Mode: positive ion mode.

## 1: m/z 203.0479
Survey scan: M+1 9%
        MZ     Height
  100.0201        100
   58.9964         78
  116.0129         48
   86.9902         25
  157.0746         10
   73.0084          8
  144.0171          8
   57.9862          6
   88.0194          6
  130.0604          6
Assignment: C7H11N2O3S+; most likely C7H10N2O3S as [M+H]+. No structure assigned. Likely class: Carboxylic acids and derivatives. Retention 226 s.
Assigned peaks: 100.0201 C4H6NS+; 86.9902 C3H3OS+
Candidates for C7H10N2O3S [M+H]+, with the chance of each: CC1=NC(C(=O)NCC(=O)O)CS1 (in silico): 19%; not listed: 81%

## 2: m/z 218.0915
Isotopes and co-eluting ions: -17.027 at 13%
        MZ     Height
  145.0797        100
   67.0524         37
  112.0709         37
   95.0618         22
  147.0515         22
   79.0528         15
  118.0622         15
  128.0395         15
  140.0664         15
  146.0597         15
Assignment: Tentative composition C11H12N3O2+. The call may need more than this one scan. Much of the strong signal is not assigned to this ion. Retention 227 s.

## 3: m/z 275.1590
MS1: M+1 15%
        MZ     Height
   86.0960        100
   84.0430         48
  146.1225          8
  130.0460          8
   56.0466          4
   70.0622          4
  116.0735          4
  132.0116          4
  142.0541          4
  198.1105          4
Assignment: C12H23N2O5+; most likely C12H22N2O5 as [M+H]+. No structure assigned. Likely class: Carboxylic acids and derivatives. Retention 227 s.
Assigned peaks: 86.0960 C5H12N+; 84.0430 C4H6NO+

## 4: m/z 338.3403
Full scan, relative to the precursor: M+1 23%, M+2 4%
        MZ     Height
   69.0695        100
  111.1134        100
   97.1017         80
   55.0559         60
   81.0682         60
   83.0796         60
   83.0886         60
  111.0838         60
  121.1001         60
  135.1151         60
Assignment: Tentative composition C22H44NO+. A better scan would help confirm this. Much of the strong signal is not assigned to this ion. Retention 227 s.

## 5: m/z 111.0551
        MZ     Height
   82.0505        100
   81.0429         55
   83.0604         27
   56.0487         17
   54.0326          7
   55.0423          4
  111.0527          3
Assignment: Tentative composition C5H7N2O+. The call may need more than this one scan. Much of the strong signal is not assigned to this ion. Retention 228 s.

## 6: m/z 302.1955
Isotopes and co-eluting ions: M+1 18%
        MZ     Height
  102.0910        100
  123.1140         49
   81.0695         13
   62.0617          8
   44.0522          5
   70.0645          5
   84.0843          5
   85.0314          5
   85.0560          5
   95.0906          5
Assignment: C15H28NO5+; most likely C15H27NO5 as [M+H]+. No structure assigned. A better scan would help confirm this. Retention 228 s.
Assigned peaks: 102.0910 C5H12NO+; 81.0695 C6H9+; 70.0645 C4H8N+
Candidates for C15H27NO5 [M+H]+, with the chance of each: CC1(C)CC(O)CC(C)(C)N1CCOC(=O)CCC(=O)O: 21%; CC1(C)CC(OC(=O)CCC(=O)O)CC(C)(C)N1CCO: 15%; not listed: 64%

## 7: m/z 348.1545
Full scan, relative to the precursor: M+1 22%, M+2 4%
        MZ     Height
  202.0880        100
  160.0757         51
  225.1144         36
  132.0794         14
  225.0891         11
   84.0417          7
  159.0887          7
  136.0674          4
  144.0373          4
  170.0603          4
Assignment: C17H22N3O5+; most likely C17H21N3O5 as [M+H]+. No structure assigned. Likely class: Carboxylic acids and derivatives. A better scan would help confirm this. Retention 228 s.
Assigned peaks: 170.0603 C11H8NO+; 160.0757 C10H10NO+; 132.0794 C9H10N+

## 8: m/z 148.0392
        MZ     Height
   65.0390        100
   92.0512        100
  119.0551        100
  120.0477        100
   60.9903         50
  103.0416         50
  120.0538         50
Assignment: C8H6NO2+; most likely C8H5NO2 as [M+H]+. No structure assigned. The spectrum may be mixed. Retention 229 s.

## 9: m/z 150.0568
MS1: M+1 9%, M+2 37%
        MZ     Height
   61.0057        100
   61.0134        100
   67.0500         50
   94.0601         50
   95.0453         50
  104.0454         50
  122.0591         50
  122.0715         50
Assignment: Tentative composition C5H12NO2S+. A better scan would help confirm this. Much of the strong signal is not assigned to this ion. Retention 229 s.

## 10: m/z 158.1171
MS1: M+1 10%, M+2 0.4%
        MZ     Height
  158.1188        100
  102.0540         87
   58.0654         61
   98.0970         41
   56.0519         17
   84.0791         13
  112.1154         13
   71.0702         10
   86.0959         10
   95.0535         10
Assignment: Losses from the precursor: C4H8 to 102.0540, C2H4O2 to 98.0970. Tentative formulas, best first: C8H16NO2+ (score 0.78, explains 56%). If right, neutral C8H15NO2, [M+H]+. Under C8H16NO2+: fragment formulas: 102.0540 C4H8NO2+, 98.0970 C6H12N+, 86.0959 C5H12N+, 58.0654 C3H8N+. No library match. Retention 229 s.

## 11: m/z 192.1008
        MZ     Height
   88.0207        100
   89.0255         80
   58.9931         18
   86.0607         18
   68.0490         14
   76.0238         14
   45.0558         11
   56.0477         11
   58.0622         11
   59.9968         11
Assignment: Ion formula C11H14NO2+; adduct and structure open. Possibly formed in the source. Much of the strong signal is not assigned to this ion. The spectrum may be mixed. Retention 229 s.

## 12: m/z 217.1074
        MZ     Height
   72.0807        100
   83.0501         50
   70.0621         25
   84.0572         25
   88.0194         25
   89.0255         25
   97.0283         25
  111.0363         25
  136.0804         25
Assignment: By mass alone: 83.0501 C5H7O+, 72.0807 C4H10N+. Tentative formulas, best first: C11H13N4O+ (score 0.69, explains 71%). If right, neutral C11H12N4O, [M+H]+. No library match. The spectrum may be mixed. Retention 229 s.

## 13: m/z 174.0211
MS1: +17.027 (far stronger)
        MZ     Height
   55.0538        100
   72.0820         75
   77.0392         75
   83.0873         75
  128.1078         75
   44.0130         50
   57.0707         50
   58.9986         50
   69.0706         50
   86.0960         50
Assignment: Ion formula C6H8NO3S+; adduct and structure open. This ion alone may not settle the call. Much of the strong signal is not assigned to this ion. Retention 230 s.

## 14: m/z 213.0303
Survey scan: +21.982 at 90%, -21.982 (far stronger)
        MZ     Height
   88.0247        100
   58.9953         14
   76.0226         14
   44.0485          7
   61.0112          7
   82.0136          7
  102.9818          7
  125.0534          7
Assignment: Ion formula C6H10N2NaO3S+; adduct and structure open. This ion alone may not settle the call. Retention 230 s.

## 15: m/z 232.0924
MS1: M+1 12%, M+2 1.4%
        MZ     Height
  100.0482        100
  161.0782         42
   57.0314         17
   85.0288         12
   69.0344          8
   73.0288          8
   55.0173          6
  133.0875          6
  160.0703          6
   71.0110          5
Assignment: Tentative composition C8H14N3O5+. Retention 230 s.

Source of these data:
Organism: Homo sapiens
Instrument: ABI Sciex 6600 TripleTOF
Study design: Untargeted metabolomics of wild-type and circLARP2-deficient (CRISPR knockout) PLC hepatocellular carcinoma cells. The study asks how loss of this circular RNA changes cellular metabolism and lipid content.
Strain: PLC/PRF/5 (PLC) hepatocellular carcinoma cell line
Genotype: wild type
Material: Cultured cells
Run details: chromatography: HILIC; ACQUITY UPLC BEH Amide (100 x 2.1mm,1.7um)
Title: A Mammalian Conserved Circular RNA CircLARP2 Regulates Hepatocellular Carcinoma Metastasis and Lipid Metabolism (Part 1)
